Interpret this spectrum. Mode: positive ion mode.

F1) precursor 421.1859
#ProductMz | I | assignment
421.1850 | 999 | C22H29O8+ precursor
297.1483 | 228 | C19H21O3+
403.2128 | 223 | 
343.1538 | 220 | C20H23O5+ (C2H6O3 lost)
145.1015 | 219 | C11H13+
107.0855 | 204 | C8H11+
171.1169 | 197 | C13H15+
269.1537 | 189 | C18H21O2+
241.1221 | 187 | C16H17O2+
147.0805 | 187 | C10H11O+
229.1223 | 185 | C15H17O2+
157.1012 | 178 | C12H13+
375.1795 | 176 | C21H27O6+ (CH2O2 lost)
133.1012 | 174 | C10H13+
357.2066 | 174 | 
315.1587 | 171 | C19H23O4+
361.1646 | 170 | C20H25O6+ (C2H4O2 lost)
283.1325 | 165 | C18H19O3+
173.0964 | 160 | C12H13O+
187.1119 | 158 | C13H15O+
161.0961 | 158 | C11H13O+
371.1493 | 156 | C21H23O6+ (CH6O2 lost)
403.1713 | 155 | 
95.0492 | 155 | C6H7O+
385.1626 | 154 | 
325.1804 | 153 | C21H25O3+ (CH4O5 lost)
255.1381 | 153 | C17H19O2+
119.0856 | 150 | C9H11+
Annotation: C22H29O8+; most likely C22H28O8 as [M+H]+. No structure assigned. (p = 0.83). tR 483 s.

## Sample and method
Source given for the study: environmental samples
Mass spectrometer: Q Exactive
Preparation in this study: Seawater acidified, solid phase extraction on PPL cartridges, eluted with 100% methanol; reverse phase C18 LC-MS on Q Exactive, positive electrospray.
Extract: solid phase extraction (PPL), methanol
Material: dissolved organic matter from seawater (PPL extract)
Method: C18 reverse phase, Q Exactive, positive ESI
Dataset: Lab ETNP 2017 and 2018
